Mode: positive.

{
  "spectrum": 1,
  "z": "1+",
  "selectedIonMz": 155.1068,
  "peakList": {"149.962": 0.10, "137.097": [0.10, "C9H13O+ loss of H2O"], "131.974": 0.14, "131.951": 0.06, "127.112": [0.10, "C8H15O+ loss of CO"], "126.972": 0.06, "119.951": 0.05, "114.092": 0.04, "114.055": 0.19, "113.964": 0.53, "113.107": 0.09, "113.096": [0.04, "C7H13O+ loss of C2H2O"], "111.081": [0.05, "C7H11O+ loss of C2H4O"], "111.044": [0.07, "C6H7O2+ loss of C3H8"], "110.105": 0.12, "110.060": 0.06, "109.101": [1.00, "C8H13+ loss of CH2O2"], "109.065": [0.08, "C7H9O+ loss of C2H6O"], "99.044": [0.05, "C5H7O2+ loss of C4H8"], "97.065": [0.13, "C6H9O+ loss of C3H6O"], "95.086": [0.23, "C7H11+ loss of C2H4O2"], "95.049": [0.04, "C6H7O+ loss of C3H8O"], "85.946": 0.06, "81.070": [0.10, "C6H9+ loss of C3H6O2"], "72.937": 0.26, "69.070": [0.19, "C5H9+ loss of C4H6O2"], "67.055": [0.25, "C5H7+ loss of C4H8O2"], "51.941": 0.05}
}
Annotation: C9H15O2+; most likely C9H14O2 as [M+H]+. No structure assigned. Retention time: 3.0 min.

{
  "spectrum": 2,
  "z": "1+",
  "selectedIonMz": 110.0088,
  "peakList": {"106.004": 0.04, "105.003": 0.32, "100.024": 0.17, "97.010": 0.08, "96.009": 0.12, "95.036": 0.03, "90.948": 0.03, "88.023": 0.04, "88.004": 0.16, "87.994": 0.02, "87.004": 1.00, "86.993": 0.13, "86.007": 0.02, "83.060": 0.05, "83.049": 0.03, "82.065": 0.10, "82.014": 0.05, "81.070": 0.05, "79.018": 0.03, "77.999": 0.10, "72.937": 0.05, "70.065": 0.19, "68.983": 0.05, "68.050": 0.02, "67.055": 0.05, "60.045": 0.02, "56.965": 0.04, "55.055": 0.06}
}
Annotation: Reads as magnesium adduct ion (MgC3H4NO2+). Retention time: 3.0 min.

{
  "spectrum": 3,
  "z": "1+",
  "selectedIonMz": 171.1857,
  "peakList": {"171.186": [0.10, "C10H23N2+ precursor"], "153.091": 0.02, "150.014": 0.02, "149.940": 0.03, "148.977": 0.07, "143.150": 0.04, "142.147": 0.49, "141.139": 0.02, "130.967": 0.06, "130.008": 0.01, "128.144": [0.06, "C8H18N+ loss of C2H5N"], "125.096": 0.03, "114.111": 0.01, "113.107": [0.14, "C6H13N2+ loss of C4H10"], "111.080": 0.04, "109.101": 0.04, "107.086": 0.02, "101.115": 0.06, "100.112": [1.00, "C6H14N+ loss of C4H9N"], "93.070": 0.02, "89.940": 0.01, "89.071": 0.06, "88.953": 0.06, "86.097": [0.07, "C5H12N+ loss of C5H11N"], "83.086": 0.03, "72.081": [0.09, "C4H10N+ loss of C6H13N"], "72.045": 0.05, "55.055": 0.02}
}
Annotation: C10H23N2+; most likely C10H22N2 as [M+H]+. No structure assigned. Retention time: 3.1 min.
Chance of each structure for C10H22N2 [M+H]+: N,N,N',N'-tetraethylethene-1,2-diamine, CCN(C=CN(CC)CC)CC (0.17); not listed (0.83)

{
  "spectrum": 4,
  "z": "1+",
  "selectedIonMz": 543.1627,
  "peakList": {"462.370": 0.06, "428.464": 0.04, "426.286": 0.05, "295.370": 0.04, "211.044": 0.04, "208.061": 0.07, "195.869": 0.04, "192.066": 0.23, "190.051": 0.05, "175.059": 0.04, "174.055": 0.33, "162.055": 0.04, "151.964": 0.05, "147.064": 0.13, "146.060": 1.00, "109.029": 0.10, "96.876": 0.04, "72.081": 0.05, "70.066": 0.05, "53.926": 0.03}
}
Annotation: Low-mass fragments fit 109.029 C6H5O2+. Formula: undetermined. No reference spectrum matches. Retention time: 3.1 min.

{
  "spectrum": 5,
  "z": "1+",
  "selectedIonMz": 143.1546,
  "peakList": {"143.155": [0.15, "C8H19N2+ precursor"], "122.019": 0.03, "121.966": 0.07, "120.981": 0.03, "120.024": 0.17, "115.123": 0.02, "115.119": 0.07, "114.115": 1.00, "113.107": 0.03, "103.956": 0.01, "102.970": 0.07, "102.013": 0.02, "101.116": 0.03, "101.071": 0.02, "100.112": [0.65, "C6H14N+ loss of C2H5N"], "98.097": [0.06, "C6H12N+ loss of C2H7N"], "98.060": 0.03, "97.008": 0.02, "88.023": 0.10, "86.097": 0.02, "85.076": [0.10, "C4H9N2+ loss of C4H10"], "85.065": 0.02, "84.960": 0.48, "79.018": 0.19, "72.081": [0.19, "C4H10N+ loss of C4H9N"], "70.065": 0.02, "70.013": 0.04, "56.965": 0.02}
}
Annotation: C8H19N2+; most likely C8H18N2 as [M+H]+. No structure assigned. Retention time: 3.1 min.

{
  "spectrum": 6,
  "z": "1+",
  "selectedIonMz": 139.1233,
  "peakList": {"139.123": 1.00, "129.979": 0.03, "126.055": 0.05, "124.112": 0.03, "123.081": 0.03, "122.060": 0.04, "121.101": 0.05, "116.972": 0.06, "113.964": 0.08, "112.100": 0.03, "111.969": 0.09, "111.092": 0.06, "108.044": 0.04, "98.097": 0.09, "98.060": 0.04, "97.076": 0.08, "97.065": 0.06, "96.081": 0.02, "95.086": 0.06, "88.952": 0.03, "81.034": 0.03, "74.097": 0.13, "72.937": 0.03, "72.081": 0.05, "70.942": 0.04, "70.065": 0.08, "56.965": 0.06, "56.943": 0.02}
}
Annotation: Best ion formula, uncertain: C8H15N2+. This spectrum alone may not be enough to confirm it. Retention time: 3.1 min.

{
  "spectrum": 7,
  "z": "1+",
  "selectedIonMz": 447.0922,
  "peakList": {"272.064": 0.17, "271.060": [1.00, "C15H11O5+"], "216.256": 0.05, "212.151": 0.04, "197.246": 0.04, "183.053": 0.04, "169.086": [0.10, "C9H13O3+"], "129.932": 0.04, "101.060": [0.04, "C5H9O2+"], "97.065": [0.05, "C6H9O+"], "93.897": 0.04, "91.891": 0.08, "91.888": 0.08, "86.097": 0.06, "84.081": 0.05, "74.097": 0.06, "70.066": 0.04, "59.985": 0.04}
}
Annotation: [M+H]+ of C21H18O11; probably apigenin-7-O-glucuronide, O=C(O)C1OC(Oc2cc(O)c3c(=O)cc(-c4ccc(O)cc4)oc3c2)C(O)C(O)C1O or a near isomer. Class: Flavonoids. A better scan would help confirm this. Retention time: 3.1 min.
Chance of each structure for C21H18O11 [M+H]+: apigenin-7-O-glucuronide, O=C(O)C1OC(Oc2cc(O)c3c(=O)cc(-c4ccc(O)cc4)oc3c2)C(O)C(O)C1O (0.16); baicalin, O=C(O)C1OC(Oc2cc3oc(-c4ccccc4)cc(=O)c3c(O)c2O)C(O)C(O)C1O (0.08); not listed (0.76)

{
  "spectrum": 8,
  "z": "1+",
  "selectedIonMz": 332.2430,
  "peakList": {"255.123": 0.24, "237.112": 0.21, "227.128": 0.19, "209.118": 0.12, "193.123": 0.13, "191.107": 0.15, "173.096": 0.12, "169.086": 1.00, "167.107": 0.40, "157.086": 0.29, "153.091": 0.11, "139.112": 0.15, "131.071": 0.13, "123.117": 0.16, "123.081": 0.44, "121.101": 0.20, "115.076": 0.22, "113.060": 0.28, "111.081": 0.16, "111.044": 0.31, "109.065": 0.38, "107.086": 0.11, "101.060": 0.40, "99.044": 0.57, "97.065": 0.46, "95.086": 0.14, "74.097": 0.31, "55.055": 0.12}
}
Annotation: Tentative formulas, best first: C17H34NO5+, score 0.77. If C17H34NO5+: main product ions: 173.096 C12H13O+, 169.086 C9H13O3+, 167.107 C10H15O2+, 157.086 C8H13O3+, 153.091 C9H13O2+, 139.112 C9H15O+, 131.071 C6H11O3+, 123.117 C9H15+, 123.081 C8H11O+, 121.101 C9H13+, 115.076 C6H11O2+, 113.060 C6H9O2+, 111.081 C7H11O+, 111.044 C6H7O2+, 109.065 C7H9O+, 107.086 C8H11+, 101.060 C5H9O2+, 99.044 C5H7O2+, 97.065 C6H9O+, 95.086 C7H11+, 74.097 C4H12N+, 55.055 C4H7+. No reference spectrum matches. Retention time: 3.1 min.

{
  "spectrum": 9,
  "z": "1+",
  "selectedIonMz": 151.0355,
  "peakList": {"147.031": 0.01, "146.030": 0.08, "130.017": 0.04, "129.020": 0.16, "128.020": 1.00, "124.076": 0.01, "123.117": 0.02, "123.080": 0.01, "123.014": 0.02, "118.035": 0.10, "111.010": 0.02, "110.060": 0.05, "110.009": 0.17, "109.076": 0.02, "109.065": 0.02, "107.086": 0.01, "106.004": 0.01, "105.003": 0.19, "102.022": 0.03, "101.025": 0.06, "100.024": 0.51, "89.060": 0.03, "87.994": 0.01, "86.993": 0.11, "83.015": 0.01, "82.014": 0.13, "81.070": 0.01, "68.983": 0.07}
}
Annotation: Reads as magnesium adduct ion (MgC5H7N2O2+). Retention time: 3.1 min.

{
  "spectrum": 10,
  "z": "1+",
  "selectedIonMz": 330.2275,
  "peakList": {"330.228": [0.86, "C17H32NO5+ precursor"], "271.154": [0.08, "C14H23O5+ loss of C3H9N"], "269.175": 0.04, "255.123": 0.03, "197.115": 0.04, "191.107": 0.03, "169.086": [0.14, "C9H13O3+"], "167.107": [0.07, "C10H15O2+"], "157.086": 0.04, "145.050": [0.04, "C6H9O4+"], "144.102": 0.04, "128.116": 0.03, "127.112": [0.39, "C8H15O+"], "123.081": [0.10, "C8H11O+"], "113.060": 0.03, "111.044": [0.05, "C6H7O2+"], "110.105": 0.10, "109.101": [1.00, "C8H13+"], "101.060": [0.11, "C5H9O2+"], "99.044": [0.10, "C5H7O2+"], "97.065": [0.10, "C6H9O+"], "95.086": [0.06, "C7H11+"], "93.070": [0.04, "C7H9+"], "85.028": [0.14, "C4H5O2+"], "74.097": 0.04, "67.055": [0.23, "C5H7+"], "60.081": [0.12, "C3H10N+"], "59.050": 0.03}
}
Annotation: C17H32NO5+; most likely C17H31NO5 as [M+H]+. No structure assigned. Retention time: 3.2 min.

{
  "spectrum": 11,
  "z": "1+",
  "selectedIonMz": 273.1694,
  "peakList": {"255.171": 0.09, "239.128": [0.06, "C13H19O4+ loss of CH6O"], "237.160": 0.26, "209.167": 0.05, "193.123": [0.05, "C12H17O2+ loss of C2H8O3"], "179.107": [0.08, "C11H15O2+ loss of C3H10O3"], "168.138": 0.15, "151.112": [0.05, "C10H15O+"], "137.097": [0.10, "C9H13O+"], "123.081": [0.28, "C8H11O+"], "121.102": [0.05, "C9H13+"], "115.076": [0.07, "C6H11O2+"], "113.096": [0.05, "C7H13O+"], "113.060": [0.05, "C6H9O2+"], "109.102": [0.14, "C8H13+"], "109.065": [0.05, "C7H9O+"], "101.060": [0.30, "C5H9O2+"], "99.081": [0.05, "C6H11O+"], "99.044": [0.34, "C5H7O2+"], "97.065": [1.00, "C6H9O+"], "95.086": [0.41, "C7H11+"], "90.977": 0.19, "86.097": 0.05, "73.065": [0.07, "C4H9O+"], "69.070": [0.10, "C5H9+"], "67.055": [0.14, "C5H7+"], "59.050": [0.14, "C3H7O+"], "55.055": [0.05, "C4H7+"]}
}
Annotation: Best ion formula, uncertain: C14H25O5+. Retention time: 3.2 min.

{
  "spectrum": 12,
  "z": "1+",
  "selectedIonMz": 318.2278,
  "peakList": {"256.097": 0.11, "169.086": [0.10, "C9H13O3+"], "157.086": [0.09, "C8H13O3+"], "153.091": [0.08, "C9H13O2+"], "143.071": [0.15, "C7H11O3+"], "139.076": [0.08, "C8H11O2+"], "137.097": [0.14, "C9H13O+"], "129.091": [0.07, "C7H13O2+"], "127.076": [0.21, "C7H11O2+"], "125.096": [0.08, "C8H13O+"], "125.060": [0.37, "C7H9O2+"], "123.081": [0.25, "C8H11O+"], "121.102": [0.09, "C9H13+"], "115.076": [0.29, "C6H11O2+"], "113.060": [0.38, "C6H9O2+"], "111.081": [0.16, "C7H11O+"], "111.044": [0.11, "C6H7O2+"], "109.101": [0.10, "C8H13+"], "109.065": [0.14, "C7H9O+"], "107.086": [0.09, "C8H11+"], "101.060": [0.20, "C5H9O2+"], "99.080": [0.22, "C6H11O+"], "99.044": [0.28, "C5H7O2+"], "97.065": [1.00, "C6H9O+"], "95.086": [0.26, "C7H11+"], "79.055": [0.07, "C6H7+"], "74.097": 0.07, "59.050": [0.07, "C3H7O+"]}
}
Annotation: C16H32NO5+; most likely C16H28O5 as [M+NH4]+. No structure assigned. Retention time: 3.2 min.

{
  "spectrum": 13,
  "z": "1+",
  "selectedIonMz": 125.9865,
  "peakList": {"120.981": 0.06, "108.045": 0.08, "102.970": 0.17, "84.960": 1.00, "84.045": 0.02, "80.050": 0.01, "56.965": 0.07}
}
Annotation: Reads as calcium adduct ion (CaC3H4NO2+). Retention time: 3.3 min.

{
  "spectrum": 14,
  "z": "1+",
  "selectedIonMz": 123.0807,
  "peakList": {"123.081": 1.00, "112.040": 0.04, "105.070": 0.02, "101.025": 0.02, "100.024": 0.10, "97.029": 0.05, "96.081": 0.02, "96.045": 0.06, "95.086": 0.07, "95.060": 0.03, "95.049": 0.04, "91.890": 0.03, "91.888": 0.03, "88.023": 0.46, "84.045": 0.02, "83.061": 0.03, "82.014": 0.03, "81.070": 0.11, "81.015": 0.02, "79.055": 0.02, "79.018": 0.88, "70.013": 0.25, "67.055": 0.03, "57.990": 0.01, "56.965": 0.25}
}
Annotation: Composition C8H11O+; not identified further. Possibly formed in the source. Retention time: 3.3 min.

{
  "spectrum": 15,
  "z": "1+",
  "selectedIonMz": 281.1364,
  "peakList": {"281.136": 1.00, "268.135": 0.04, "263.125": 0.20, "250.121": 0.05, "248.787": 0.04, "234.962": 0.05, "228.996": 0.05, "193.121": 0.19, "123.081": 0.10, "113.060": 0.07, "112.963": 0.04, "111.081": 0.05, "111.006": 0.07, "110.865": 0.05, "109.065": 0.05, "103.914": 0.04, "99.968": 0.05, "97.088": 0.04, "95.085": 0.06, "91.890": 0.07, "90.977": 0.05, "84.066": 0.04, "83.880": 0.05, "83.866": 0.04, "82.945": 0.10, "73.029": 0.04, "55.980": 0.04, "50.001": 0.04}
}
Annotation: Best ion formula, uncertain: C13H22NaO5+. Retention time: 3.3 min.

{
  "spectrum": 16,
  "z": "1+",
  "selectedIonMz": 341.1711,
  "peakList": {"341.172": [0.66, "C16H25N2O6+ precursor"], "297.145": [0.10, "C14H21N2O5+ loss of C2H4O"], "295.165": [0.35, "C15H23N2O4+ loss of CH2O2"], "255.120": 0.07, "211.094": 0.11, "197.079": 0.08, "193.085": 0.12, "183.085": 0.11, "182.082": [1.00, "C9H12NO3+"], "169.086": [0.11, "C9H13O3+"], "166.086": [0.27, "C9H12NO2+"], "166.050": [0.07, "C8H8NO3+"], "164.071": [0.21, "C9H10NO2+"], "154.086": [0.09, "C8H12NO2+"], "140.071": [0.29, "C7H10NO2+"], "132.102": [0.07, "C6H14NO2+"], "126.055": [0.13, "C6H8NO2+"], "123.081": [0.14, "C8H11O+"], "123.042": 0.17, "121.101": [0.11, "C9H13+"], "109.065": [0.08, "C7H9O+"], "97.065": [0.17, "C6H9O+"], "95.086": [0.08, "C7H11+"], "91.891": 0.11, "91.888": 0.09, "90.977": 0.10, "86.097": [0.24, "C5H12N+"], "69.070": [0.07, "C5H9+"]}
}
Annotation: Best ion formula, uncertain: C16H25N2O6+. Class: Carboxylic acids and derivatives. Retention time: 3.3 min.

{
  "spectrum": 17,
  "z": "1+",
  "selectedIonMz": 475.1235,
  "peakList": {"420.024": 0.04, "339.035": [0.04, "C14H11O10+"], "300.095": 0.09, "299.091": [0.32, "C17H15O5+"], "272.064": 0.14, "271.060": [1.00, "C15H11O5+"], "211.834": 0.05, "209.790": 0.04, "169.086": [0.05, "C9H13O3+"], "151.937": 0.03, "139.970": 0.03, "123.081": [0.06, "C8H11O+"], "103.041": 0.04, "97.065": [0.05, "C6H9O+"], "74.890": 0.04}
}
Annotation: C23H23O11+; most likely C23H22O11 as [M+H]+. No structure assigned. Retention time: 3.3 min.
Chance of each structure for C23H22O11 [M+H]+: CCOc1ccc(-c2cc(=O)c3c(O)cc(OC4OC(C(=O)O)C(O)C(O)C4O)cc3o2)cc1 (in silico) (0.09); CCOc1cc(O)c2c(=O)cc(-c3ccc(OC4OC(C(=O)O)C(O)C(O)C4O)cc3)oc2c1 (in silico) (0.08); not listed (0.83)

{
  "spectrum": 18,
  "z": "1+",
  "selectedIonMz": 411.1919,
  "peakList": {"386.678": 0.04, "378.468": 0.04, "342.396": 0.04, "332.794": 0.04, "331.081": 0.07, "316.891": 0.05, "271.060": [0.04, "C15H11O5+"], "266.158": 0.06, "265.155": [0.25, "C14H21N2O3+"], "235.144": [0.21, "C13H19N2O2+"], "234.149": [0.08, "C14H20NO2+"], "218.118": [0.10, "C13H16NO2+"], "209.078": 0.05, "178.058": 0.11, "177.055": [1.00, "C10H9O3+"], "148.048": 0.05, "147.044": [0.44, "C9H7O2+"], "145.029": [0.21, "C9H5O2+"], "123.081": 0.04, "123.042": 0.04, "91.888": 0.03, "89.108": [0.04, "C4H13N2+"], "82.945": 0.03, "72.081": [0.05, "C4H10N+"], "67.014": 0.03, "60.043": 0.03, "56.085": 0.03, "55.055": 0.03}
}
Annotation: [M+H]+ of C23H26N2O5; best candidate, uncertain: COc1cc(C=CC(=O)NCCCCNC(=O)C=Cc2ccc(O)cc2)ccc1O. Retention time: 3.3 min.
Chance of each structure for C23H26N2O5 [M+H]+: COc1cc(C=CC(=O)NCCCCNC(=O)C=Cc2ccc(O)cc2)ccc1O (0.70); Coumaroyl feruloylputrescine, COc1cc(C=CC(=O)N(CCCCN)C(=O)C=Cc2ccc(O)cc2)ccc1O (0.04); not listed (0.26)

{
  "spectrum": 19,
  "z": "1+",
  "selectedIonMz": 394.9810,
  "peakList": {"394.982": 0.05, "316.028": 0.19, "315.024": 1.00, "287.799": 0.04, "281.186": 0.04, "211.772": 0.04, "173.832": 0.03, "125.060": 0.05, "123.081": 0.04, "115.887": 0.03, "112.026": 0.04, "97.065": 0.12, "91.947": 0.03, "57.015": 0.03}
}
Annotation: Losses from the precursor: SO3 to 315.024. Low-mass fragments fit 97.065 C6H9O+. Tentative formulas, best first: C14H12BrN4O3S+, score 0.15. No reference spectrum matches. Retention time: 3.3 min.

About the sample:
Source: Mus musculus
MS platform: Q Exactive
Preparation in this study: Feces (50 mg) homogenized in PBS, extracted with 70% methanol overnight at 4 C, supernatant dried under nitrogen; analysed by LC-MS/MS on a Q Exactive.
Sample metadata: treatment: mono-colonized with Fusobacterium mortiforum; material: feces
Data set: Mono-Colonized GF Reporter Mice
Accession: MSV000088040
